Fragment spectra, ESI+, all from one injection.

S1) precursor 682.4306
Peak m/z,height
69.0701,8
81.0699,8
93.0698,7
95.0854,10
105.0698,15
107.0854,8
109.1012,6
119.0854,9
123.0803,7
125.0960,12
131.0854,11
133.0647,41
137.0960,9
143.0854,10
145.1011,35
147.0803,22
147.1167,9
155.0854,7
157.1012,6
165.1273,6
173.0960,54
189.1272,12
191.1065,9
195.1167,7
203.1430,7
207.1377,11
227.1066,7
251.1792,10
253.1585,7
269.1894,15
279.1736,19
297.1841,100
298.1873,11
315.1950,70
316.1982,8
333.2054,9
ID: Best ion formula, uncertain: C40H60NO8+. This ion alone may not settle the call. Confidence 0.53. Retention time: 4.0 min.
Fragment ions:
- 333.2054 = C20H29O4+
- 315.1950 = C20H27O3+
- 297.1841 = C20H25O2+
- 279.1736 = C20H23O+
- 269.1894 = C19H25O+
- 253.1585 = C18H21O+
- 251.1792 = C19H23+
- 227.1066 = C15H15O2+
- 207.1377 = C13H19O2+
- 203.1430 = C14H19O+
- 195.1167 = C15H15+
- 191.1065 = C12H15O2+
- 189.1272 = C13H17O+
- 173.0960 = C12H13O+
- 165.1273 = C11H17O+
- 157.1012 = C12H13+
- 155.0854 = C12H11+
- 147.1167 = C11H15+
- 147.0803 = C10H11O+
- 145.1011 = C11H13+
- 143.0854 = C11H11+
- 137.0960 = C9H13O+
- 133.0647 = C9H9O+
- 131.0854 = C10H11+
- 125.0960 = C8H13O+
- 123.0803 = C8H11O+
- 119.0854 = C9H11+
- 109.1012 = C8H13+
- 107.0854 = C8H11+
- 105.0698 = C8H9+
- 95.0854 = C7H11+
- 93.0698 = C7H9+
- 81.0699 = C6H9+
- 69.0701 = C5H9+

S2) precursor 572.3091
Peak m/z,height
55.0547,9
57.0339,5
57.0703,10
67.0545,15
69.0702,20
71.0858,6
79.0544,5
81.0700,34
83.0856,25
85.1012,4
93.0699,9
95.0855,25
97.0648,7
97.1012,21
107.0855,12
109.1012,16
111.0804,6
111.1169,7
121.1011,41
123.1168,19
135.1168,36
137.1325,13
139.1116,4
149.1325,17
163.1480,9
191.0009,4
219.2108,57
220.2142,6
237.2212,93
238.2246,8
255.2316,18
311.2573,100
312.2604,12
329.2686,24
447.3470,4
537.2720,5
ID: Likely the lipid SQMG 16:1 (C25H46O11S, [M+NH4]+). Confidence 0.78. Retention time: 4.0 min.
Fragment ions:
- 537.2720 = C25H45O10S+ (H2O + NH3 lost)
- 329.2686 = C19H37O4+
- 311.2573 = C19H35O3+
- 255.2316 = C16H31O2+
- 237.2212 = C16H29O+
- 219.2108 = C16H27+
- 191.0009 = C6H7O5S+
- 163.1480 = C12H19+
- 149.1325 = C11H17+
- 137.1325 = C10H17+
- 135.1168 = C10H15+
- 123.1168 = C9H15+
- 121.1011 = C9H13+
- 111.1169 = C8H15+
- 111.0804 = C7H11O+
- 109.1012 = C8H13+
- 107.0855 = C8H11+
- 97.1012 = C7H13+
- 97.0648 = C6H9O+
- 95.0855 = C7H11+
- 93.0699 = C7H9+
- 85.1012 = C6H13+
- 83.0856 = C6H11+
- 81.0700 = C6H9+
- 79.0544 = C6H7+
- 71.0858 = C5H11+
- 69.0702 = C5H9+
- 67.0545 = C5H7+
- 57.0703 = C4H9+
- 57.0339 = C3H5O+
- 55.0547 = C4H7+

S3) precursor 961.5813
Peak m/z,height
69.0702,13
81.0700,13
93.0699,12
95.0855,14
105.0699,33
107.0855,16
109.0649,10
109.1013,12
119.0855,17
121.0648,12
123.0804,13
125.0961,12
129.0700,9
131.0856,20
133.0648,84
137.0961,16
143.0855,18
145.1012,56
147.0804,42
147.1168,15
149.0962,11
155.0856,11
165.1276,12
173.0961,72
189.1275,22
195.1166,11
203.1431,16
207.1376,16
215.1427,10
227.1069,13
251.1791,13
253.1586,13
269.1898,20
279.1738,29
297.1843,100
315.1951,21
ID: Small ions: 155.0856 C12H11+, 147.1168 C11H15+, 145.1012 C11H13+, 143.0855 C11H11+, 131.0856 C10H11+, 129.0700 C10H9+, 119.0855 C9H11+, 109.1013 C8H13+, 107.0855 C8H11+, 105.0699 C8H9+, 95.0855 C7H11+, 93.0699 C7H9+, 81.0700 C6H9+, 69.0702 C5H9+. Formula: undetermined. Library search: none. Retention time: 4.0 min.

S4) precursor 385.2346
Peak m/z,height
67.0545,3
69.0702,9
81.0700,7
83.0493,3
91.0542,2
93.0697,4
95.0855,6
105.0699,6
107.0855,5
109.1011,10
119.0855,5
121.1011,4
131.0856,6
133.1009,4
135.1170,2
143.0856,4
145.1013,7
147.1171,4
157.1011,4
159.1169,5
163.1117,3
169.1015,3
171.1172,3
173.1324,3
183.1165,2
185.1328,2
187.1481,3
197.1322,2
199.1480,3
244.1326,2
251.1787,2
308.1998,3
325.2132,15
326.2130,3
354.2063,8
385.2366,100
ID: Best ion formula, uncertain: C22H34NaO4+. Confidence 0.70. Retention time: 4.0 min.
Fragment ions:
- 385.2366 = precursor
- 325.2132 = C20H30NaO2+ (C2H4O2 lost)
- 308.1998 = C18H28O4+•
- 251.1787 = C19H23+ (C3H11NaO4 lost)
- 199.1480 = C15H19+ (C7H15NaO4 lost)
- 197.1322 = C15H17+ (C7H17NaO4 lost)
- 187.1481 = C14H19+ (C8H15NaO4 lost)
- 185.1328 = C14H17+
- 183.1165 = C14H15+
- 173.1324 = C13H17+
- 171.1172 = C13H15+
- 169.1015 = C13H13+
- 163.1117 = C11H15O+
- 159.1169 = C12H15+
- 157.1011 = C12H13+
- 147.1171 = C11H15+
- 145.1013 = C11H13+
- 143.0856 = C11H11+
- 135.1170 = C10H15+
- 133.1009 = C10H13+
- 131.0856 = C10H11+
- 121.1011 = C9H13+
- 119.0855 = C9H11+
- 109.1011 = C8H13+
- 107.0855 = C8H11+
- 105.0699 = C8H9+
- 95.0855 = C7H11+
- 93.0697 = C7H9+
- 91.0542 = C7H7+
- 83.0493 = C5H7O+
- 81.0700 = C6H9+
- 69.0702 = C5H9+
- 67.0545 = C5H7+

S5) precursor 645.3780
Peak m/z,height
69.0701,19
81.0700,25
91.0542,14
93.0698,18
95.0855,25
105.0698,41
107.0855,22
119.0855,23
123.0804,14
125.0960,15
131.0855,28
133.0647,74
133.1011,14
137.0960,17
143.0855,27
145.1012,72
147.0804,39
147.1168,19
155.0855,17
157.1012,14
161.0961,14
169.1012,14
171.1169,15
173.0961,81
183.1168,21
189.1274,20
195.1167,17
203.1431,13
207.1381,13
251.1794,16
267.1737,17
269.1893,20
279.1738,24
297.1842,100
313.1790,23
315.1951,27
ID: Formula candidates: C40H53O7+ (score 0.51, explains 100%). The first would be C40H52O7 as [M+H]+. Under C40H53O7+: fragments: 315.1951 C20H27O3+, 313.1790 C20H25O3+, 297.1842 C20H25O2+, 279.1738 C20H23O+, 269.1893 C19H25O+, 267.1737 C19H23O+, 251.1794 C19H23+, 207.1381 C13H19O2+, 203.1431 C14H19O+, 195.1167 C15H15+, 189.1274 C13H17O+, 183.1168 C14H15+, 173.0961 C12H13O+, 171.1169 C13H15+, 169.1012 C13H13+, 161.0961 C11H13O+, 157.1012 C12H13+, 155.0855 C12H11+, 147.1168 C11H15+, 147.0804 C10H11O+, 145.1012 C11H13+, 143.0855 C11H11+, 137.0960 C9H13O+, 133.1011 C10H13+, 133.0647 C9H9O+, 131.0855 C10H11+, 125.0960 C8H13O+, 123.0804 C8H11O+, 119.0855 C9H11+, 107.0855 C8H11+, 105.0698 C8H9+, 95.0855 C7H11+, 93.0698 C7H9+, 91.0542 C7H7+, 81.0700 C6H9+, 69.0701 C5H9+. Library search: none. Retention time: 4.1 min.

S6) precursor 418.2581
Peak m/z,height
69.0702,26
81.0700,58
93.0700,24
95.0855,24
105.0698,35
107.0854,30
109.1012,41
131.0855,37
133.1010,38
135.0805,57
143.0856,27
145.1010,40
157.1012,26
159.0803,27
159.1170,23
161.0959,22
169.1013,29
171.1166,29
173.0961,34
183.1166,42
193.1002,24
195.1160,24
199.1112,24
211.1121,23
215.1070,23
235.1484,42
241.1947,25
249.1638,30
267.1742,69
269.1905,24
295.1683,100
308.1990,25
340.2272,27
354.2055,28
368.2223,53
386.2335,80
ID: Best ion formula, uncertain: C24H36NO5+. Confidence 0.57. Retention time: 4.1 min.
Fragment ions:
- 386.2335 = C23H32NO4+ (CH4O lost)
- 368.2223 = C23H30NO3+ (CH6O2 lost)
- 354.2055 = C22H28NO3+ (C2H8O2 lost)
- 340.2272 = C22H30NO2+ (C2H6O3 lost)
- 308.1990 = C18H28O4+•
- 269.1905 = C19H25O+ (C5H11NO4 lost)
- 267.1742 = C19H23O+ (C5H13NO4 lost)
- 241.1947 = C18H25+ (C6H11NO5 lost)
- 215.1070 = C14H15O2+
- 211.1121 = C15H15O+
- 199.1112 = C14H15O+
- 195.1160 = C15H15+
- 193.1002 = C15H13+
- 183.1166 = C14H15+
- 173.0961 = C12H13O+
- 171.1166 = C13H15+
- 169.1013 = C13H13+
- 161.0959 = C11H13O+
- 159.1170 = C12H15+
- 159.0803 = C11H11O+
- 157.1012 = C12H13+
- 145.1010 = C11H13+
- 143.0856 = C11H11+
- 135.0805 = C9H11O+
- 133.1010 = C10H13+
- 131.0855 = C10H11+
- 109.1012 = C8H13+
- 107.0854 = C8H11+
- 105.0698 = C8H9+
- 95.0855 = C7H11+
- 93.0700 = C7H9+
- 81.0700 = C6H9+
- 69.0702 = C5H9+

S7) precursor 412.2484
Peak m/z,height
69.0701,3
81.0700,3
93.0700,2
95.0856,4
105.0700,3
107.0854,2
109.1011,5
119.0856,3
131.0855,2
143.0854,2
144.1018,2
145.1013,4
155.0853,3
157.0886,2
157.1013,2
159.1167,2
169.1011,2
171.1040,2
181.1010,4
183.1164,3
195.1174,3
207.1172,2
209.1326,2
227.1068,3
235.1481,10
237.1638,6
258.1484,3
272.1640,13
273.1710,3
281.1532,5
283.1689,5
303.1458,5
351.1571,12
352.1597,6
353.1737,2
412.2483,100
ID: Neutral losses: C3H9N to 353.1737. Formula candidates: C25H34NO4+ (score 0.50, explains 87%). The first would be C25H33NO4 as [M+H]+. Under C25H34NO4+: fragments: 353.1737 C22H25O4+, 283.1689 C19H23O2+, 281.1532 C19H21O2+, 272.1640 C17H22NO2+, 258.1484 C16H20NO2+, 237.1638 C18H21+, 235.1481 C18H19+, 227.1068 C15H15O2+, 209.1326 C16H17+, 207.1172 C16H15+, 195.1174 C15H15+, 183.1164 C14H15+, 181.1010 C14H13+, 169.1011 C13H13+, 159.1167 C12H15+, 157.1013 C12H13+, 155.0853 C12H11+, 145.1013 C11H13+, 144.1018 C7H14NO2+, 143.0854 C11H11+, 131.0855 C10H11+, 119.0856 C9H11+, 109.1011 C8H13+, 107.0854 C8H11+, 105.0700 C8H9+, 95.0856 C7H11+, 93.0700 C7H9+, 81.0700 C6H9+, 69.0701 C5H9+. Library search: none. Retention time: 4.1 min.

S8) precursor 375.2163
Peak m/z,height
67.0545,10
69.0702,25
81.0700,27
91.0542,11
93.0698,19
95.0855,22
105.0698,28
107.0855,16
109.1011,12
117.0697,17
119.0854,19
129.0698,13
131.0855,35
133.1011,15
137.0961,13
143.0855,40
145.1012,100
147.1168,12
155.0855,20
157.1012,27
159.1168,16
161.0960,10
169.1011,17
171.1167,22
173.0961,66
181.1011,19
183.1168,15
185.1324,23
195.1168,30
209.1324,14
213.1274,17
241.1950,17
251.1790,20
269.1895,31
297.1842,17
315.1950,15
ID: Ion C22H31O5+, likely [M+H]+ of C22H30O5; structure open. Confidence 0.87. Retention time: 4.1 min.
Ranked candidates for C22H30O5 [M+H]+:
- 0.25 CC(=O)OC1OC(=O)C(CCC=C(C)C)C2CCC(C)=CCC=C(C=O)C12
- 0.75 none of these
Fragment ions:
- 315.1950 = C20H27O3+ (C2H4O2 lost)
- 297.1842 = C20H25O2+ (C2H6O3 lost)
- 269.1895 = C19H25O+ (C3H6O4 lost)
- 251.1790 = C19H23+ (C3H8O5 lost)
- 241.1950 = C18H25+ (C4H6O5 lost)
- 213.1274 = C15H17O+ (C7H14O4 lost)
- 209.1324 = C16H17+ (C6H14O5 lost)
- 195.1168 = C15H15+ (C7H16O5 lost)
- 185.1324 = C14H17+ (C8H14O5 lost)
- 183.1168 = C14H15+ (C8H16O5 lost)
- 181.1011 = C14H13+ (C8H18O5 lost)
- 173.0961 = C12H13O+
- 171.1167 = C13H15+
- 169.1011 = C13H13+
- 161.0960 = C11H13O+
- 159.1168 = C12H15+
- 157.1012 = C12H13+
- 155.0855 = C12H11+
- 147.1168 = C11H15+
- 145.1012 = C11H13+
- 143.0855 = C11H11+
- 137.0961 = C9H13O+
- 133.1011 = C10H13+
- 131.0855 = C10H11+
- 129.0698 = C10H9+
- 119.0854 = C9H11+
- 117.0697 = C9H9+
- 109.1011 = C8H13+
- 107.0855 = C8H11+
- 105.0698 = C8H9+
- 95.0855 = C7H11+
- 93.0698 = C7H9+
- 91.0542 = C7H7+
- 81.0700 = C6H9+
- 69.0702 = C5H9+
- 67.0545 = C5H7+

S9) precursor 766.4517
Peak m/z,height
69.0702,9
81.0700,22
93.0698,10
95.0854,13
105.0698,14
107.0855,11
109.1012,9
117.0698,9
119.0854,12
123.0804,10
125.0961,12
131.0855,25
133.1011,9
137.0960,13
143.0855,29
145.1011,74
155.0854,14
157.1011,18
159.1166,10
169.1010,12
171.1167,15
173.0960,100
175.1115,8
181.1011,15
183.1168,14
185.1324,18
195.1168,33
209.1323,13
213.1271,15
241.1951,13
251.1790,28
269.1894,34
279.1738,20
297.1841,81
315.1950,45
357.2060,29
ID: Ion C44H64NO10+, likely [2M+NH4]+ of C22H30O5; structure open. This ion alone may not settle the call. Confidence 0.81. Retention time: 4.1 min.
Fragment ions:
- 357.2060 = C22H29O4+
- 315.1950 = C20H27O3+
- 297.1841 = C20H25O2+
- 279.1738 = C20H23O+
- 269.1894 = C19H25O+
- 251.1790 = C19H23+
- 241.1951 = C18H25+
- 213.1271 = C15H17O+
- 209.1323 = C16H17+
- 195.1168 = C15H15+
- 185.1324 = C14H17+
- 183.1168 = C14H15+
- 181.1011 = C14H13+
- 175.1115 = C12H15O+
- 173.0960 = C12H13O+
- 171.1167 = C13H15+
- 169.1010 = C13H13+
- 159.1166 = C12H15+
- 157.1011 = C12H13+
- 155.0854 = C12H11+
- 145.1011 = C11H13+
- 143.0855 = C11H11+
- 137.0960 = C9H13O+
- 133.1011 = C10H13+
- 131.0855 = C10H11+
- 125.0961 = C8H13O+
- 123.0804 = C8H11O+
- 119.0854 = C9H11+
- 117.0698 = C9H9+
- 109.1012 = C8H13+
- 107.0855 = C8H11+
- 105.0698 = C8H9+
- 95.0854 = C7H11+
- 93.0698 = C7H9+
- 81.0700 = C6H9+
- 69.0702 = C5H9+

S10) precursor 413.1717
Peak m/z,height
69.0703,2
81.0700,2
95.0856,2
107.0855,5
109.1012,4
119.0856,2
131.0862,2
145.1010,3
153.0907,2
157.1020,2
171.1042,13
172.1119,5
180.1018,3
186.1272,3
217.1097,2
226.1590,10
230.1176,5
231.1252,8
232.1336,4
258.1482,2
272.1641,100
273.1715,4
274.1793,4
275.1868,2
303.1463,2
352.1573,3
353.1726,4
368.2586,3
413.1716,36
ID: Best ion formula, uncertain: C22H30KO5+. This ion alone may not settle the call. Retention time: 4.1 min.

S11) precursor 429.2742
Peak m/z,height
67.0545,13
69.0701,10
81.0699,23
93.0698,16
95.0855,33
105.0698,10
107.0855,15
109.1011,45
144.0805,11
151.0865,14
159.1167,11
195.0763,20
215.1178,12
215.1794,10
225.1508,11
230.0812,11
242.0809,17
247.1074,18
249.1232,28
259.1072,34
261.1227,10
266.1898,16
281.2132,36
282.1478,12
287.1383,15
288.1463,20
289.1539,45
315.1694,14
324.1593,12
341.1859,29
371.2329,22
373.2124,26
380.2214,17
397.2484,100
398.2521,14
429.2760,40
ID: Ion C25H37N2O4+, likely [M+H]+ of C25H36N2O4; structure open. Confidence 0.78. Retention time: 4.1 min.
Fragment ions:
- 429.2760 = precursor
- 397.2484 = C24H33N2O3+ (CH4O lost)
- 380.2214 = C24H30NO3+ (CH7NO lost)
- 373.2124 = C21H29N2O4+ (C4H8 lost)
- 371.2329 = C22H31N2O3+ (C3H6O lost)
- 341.1859 = C20H25N2O3+ (C5H12O lost)
- 315.1694 = C18H23N2O3+ (C7H14O lost)
- 289.1539 = C16H21N2O3+ (C9H16O lost)
- 288.1463 = C16H20N2O3+•
- 287.1383 = C16H19N2O3+ (C9H18O lost)
- 282.1478 = C18H20NO2+ (C7H17NO2 lost)
- 281.2132 = C20H27N+•
- 266.1898 = C19H24N+ (C6H13NO4 lost)
- 261.1227 = C14H17N2O3+ (C11H20O lost)
- 259.1072 = C14H15N2O3+ (C11H22O lost)
- 249.1232 = C13H17N2O3+ (C12H20O lost)
- 247.1074 = C13H15N2O3+ (C12H22O lost)
- 242.0809 = C14H12NO3+ (C11H25NO lost)
- 230.0812 = C13H12NO3+ (C12H25NO lost)
- 225.1508 = C16H19N+•
- 215.1794 = C16H23+
- 215.1178 = C13H15N2O+
- 195.0763 = C9H11N2O3+
- 159.1167 = C12H15+
- 151.0865 = C8H11N2O+
- 144.0805 = C10H10N+
- 109.1011 = C8H13+
- 107.0855 = C8H11+
- 105.0698 = C8H9+
- 95.0855 = C7H11+
- 93.0698 = C7H9+
- 81.0699 = C6H9+
- 69.0701 = C5H9+
- 67.0545 = C5H7+

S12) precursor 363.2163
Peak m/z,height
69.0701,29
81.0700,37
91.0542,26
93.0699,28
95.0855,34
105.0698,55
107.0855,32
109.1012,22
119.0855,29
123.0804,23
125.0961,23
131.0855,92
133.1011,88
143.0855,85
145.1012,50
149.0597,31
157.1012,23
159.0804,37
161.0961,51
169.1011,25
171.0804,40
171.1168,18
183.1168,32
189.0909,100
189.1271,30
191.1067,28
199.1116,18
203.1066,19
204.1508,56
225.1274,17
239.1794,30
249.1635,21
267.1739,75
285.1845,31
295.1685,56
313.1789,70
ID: Ion C21H31O5+, likely [M+H]+ of C21H30O5; structure open. Confidence 0.79. Retention time: 4.2 min.
Fragment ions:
- 313.1789 = C20H25O3+ (CH6O2 lost)
- 295.1685 = C20H23O2+ (CH8O3 lost)
- 285.1845 = C19H25O2+ (C2H6O3 lost)
- 267.1739 = C19H23O+ (C2H8O4 lost)
- 249.1635 = C19H21+ (C2H10O5 lost)
- 239.1794 = C18H23+ (C3H8O5 lost)
- 204.1508 = C14H20O+•
- 203.1066 = C13H15O2+ (C8H16O3 lost)
- 199.1116 = C14H15O+ (C7H16O4 lost)
- 191.1067 = C12H15O2+ (C9H16O3 lost)
- 189.1271 = C13H17O+ (C8H14O4 lost)
- 189.0909 = C12H13O2+ (C9H18O3 lost)
- 183.1168 = C14H15+ (C7H16O5 lost)
- 171.1168 = C13H15+ (C8H16O5 lost)
- 171.0804 = C12H11O+ (C9H20O4 lost)
- 169.1011 = C13H13+ (C8H18O5 lost)
- 161.0961 = C11H13O+
- 159.0804 = C11H11O+
- 157.1012 = C12H13+
- 149.0597 = C9H9O2+
- 145.1012 = C11H13+
- 143.0855 = C11H11+
- 133.1011 = C10H13+
- 131.0855 = C10H11+
- 125.0961 = C8H13O+
- 123.0804 = C8H11O+
- 119.0855 = C9H11+
- 109.1012 = C8H13+
- 107.0855 = C8H11+
- 105.0698 = C8H9+
- 95.0855 = C7H11+
- 93.0699 = C7H9+
- 91.0542 = C7H7+
- 81.0700 = C6H9+
- 69.0701 = C5H9+

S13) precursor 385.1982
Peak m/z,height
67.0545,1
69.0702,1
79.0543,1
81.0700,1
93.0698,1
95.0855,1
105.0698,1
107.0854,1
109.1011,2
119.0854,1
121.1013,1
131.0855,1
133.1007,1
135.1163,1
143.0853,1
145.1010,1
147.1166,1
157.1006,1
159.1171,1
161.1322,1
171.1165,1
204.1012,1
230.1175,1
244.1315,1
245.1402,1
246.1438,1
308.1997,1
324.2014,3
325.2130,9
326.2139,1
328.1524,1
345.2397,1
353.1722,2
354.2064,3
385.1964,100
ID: Ion C21H30NaO5+, likely [M+Na]+ of C21H30O5; structure open. Confidence 0.82. Retention time: 4.2 min.
Fragment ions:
- 385.1964 = precursor
- 353.1722 = C20H26NaO4+ (CH4O lost)
- 308.1997 = C18H28O4+•
- 171.1165 = C13H15+
- 161.1322 = C12H17+
- 159.1171 = C12H15+
- 157.1006 = C12H13+
- 147.1166 = C11H15+
- 145.1010 = C11H13+
- 143.0853 = C11H11+
- 135.1163 = C10H15+
- 133.1007 = C10H13+
- 131.0855 = C10H11+
- 121.1013 = C9H13+
- 119.0854 = C9H11+
- 109.1011 = C8H13+
- 107.0854 = C8H11+
- 105.0698 = C8H9+
- 95.0855 = C7H11+
- 93.0698 = C7H9+
- 81.0700 = C6H9+
- 79.0543 = C6H7+
- 69.0702 = C5H9+
- 67.0545 = C5H7+

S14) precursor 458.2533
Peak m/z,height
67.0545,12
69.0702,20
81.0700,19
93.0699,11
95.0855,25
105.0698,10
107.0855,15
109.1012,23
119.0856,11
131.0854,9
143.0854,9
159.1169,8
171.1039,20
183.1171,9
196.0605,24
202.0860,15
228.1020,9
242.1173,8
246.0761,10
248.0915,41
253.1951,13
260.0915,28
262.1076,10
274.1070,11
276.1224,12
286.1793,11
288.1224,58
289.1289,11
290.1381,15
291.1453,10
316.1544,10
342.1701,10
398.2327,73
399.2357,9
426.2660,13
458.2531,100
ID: Best ion formula, uncertain: C26H36NO6+. Confidence 0.58. Retention time: 4.2 min.
Fragment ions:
- 458.2531 = precursor
- 398.2327 = C24H32NO4+ (C2H4O2 lost)
- 342.1701 = C20H24NO4+ (C6H12O2 lost)
- 316.1544 = C18H22NO4+ (C8H14O2 lost)
- 291.1453 = C16H21NO4+•
- 290.1381 = C16H20NO4+ (C10H16O2 lost)
- 288.1224 = C16H18NO4+ (C10H18O2 lost)
- 286.1793 = C18H24NO2+ (C8H12O4 lost)
- 276.1224 = C15H18NO4+ (C11H18O2 lost)
- 274.1070 = C15H16NO4+ (C11H20O2 lost)
- 262.1076 = C14H16NO4+ (C12H20O2 lost)
- 260.0915 = C14H14NO4+ (C12H22O2 lost)
- 253.1951 = C19H25+
- 248.0915 = C13H14NO4+
- 246.0761 = C13H12NO4+
- 242.1173 = C15H16NO2+
- 228.1020 = C14H14NO2+
- 202.0860 = C12H12NO2+
- 196.0605 = C9H10NO4+
- 183.1171 = C14H15+
- 171.1039 = C12H13N+•
- 159.1169 = C12H15+
- 143.0854 = C11H11+
- 131.0854 = C10H11+
- 119.0856 = C9H11+
- 109.1012 = C8H13+
- 107.0855 = C8H11+
- 105.0698 = C8H9+
- 95.0855 = C7H11+
- 93.0699 = C7H9+
- 81.0700 = C6H9+
- 69.0702 = C5H9+
- 67.0545 = C5H7+

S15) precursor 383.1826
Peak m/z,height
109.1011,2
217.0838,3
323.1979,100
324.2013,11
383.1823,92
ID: Ion C21H28NaO5+, likely [M+Na]+ of C21H28O5; structure open. Confidence 0.75. Retention time: 4.2 min.
Ranked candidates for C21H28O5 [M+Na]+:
- 0.13 Aldosterone, CC12CCC(=O)C=C1CCC1C2C(O)CC2(C=O)C(C(=O)CO)CCC12
- 0.03 CC1=CC23C(=O)C(C(O)C(C)C4OC(=O)OC42C1)C1C(CC3C)C1(C)C
- 0.84 none of these

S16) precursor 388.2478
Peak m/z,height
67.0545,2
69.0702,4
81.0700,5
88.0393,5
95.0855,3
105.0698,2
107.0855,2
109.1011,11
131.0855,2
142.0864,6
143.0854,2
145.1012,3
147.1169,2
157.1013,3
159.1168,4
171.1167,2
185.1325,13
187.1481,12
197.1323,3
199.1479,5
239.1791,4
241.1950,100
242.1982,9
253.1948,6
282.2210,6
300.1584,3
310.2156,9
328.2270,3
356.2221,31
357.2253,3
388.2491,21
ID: Ion C23H34NO4+, likely [M+H]+ of C23H33NO4; structure open. Confidence 0.82. Retention time: 4.2 min.
Fragment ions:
- 388.2491 = precursor
- 356.2221 = C22H30NO3+ (CH4O lost)
- 310.2156 = C21H28NO+ (C2H6O3 lost)
- 282.2210 = C20H28N+ (C3H6O4 lost)
- 253.1948 = C19H25+ (C4H9NO4 lost)
- 241.1950 = C18H25+ (C5H9NO4 lost)
- 239.1791 = C18H23+ (C5H11NO4 lost)
- 199.1479 = C15H19+ (C8H15NO4 lost)
- 187.1481 = C14H19+
- 185.1325 = C14H17+
- 142.0864 = C7H12NO2+
- 109.1011 = C8H13+
- 88.0393 = C3H6NO2+
- 81.0700 = C6H9+

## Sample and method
Source given for the study: environmental samples
Instrument: Q Exactive
Preparation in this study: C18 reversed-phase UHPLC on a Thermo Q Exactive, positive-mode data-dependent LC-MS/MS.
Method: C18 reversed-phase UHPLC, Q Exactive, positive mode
Study: EMP 500 Metabolomics
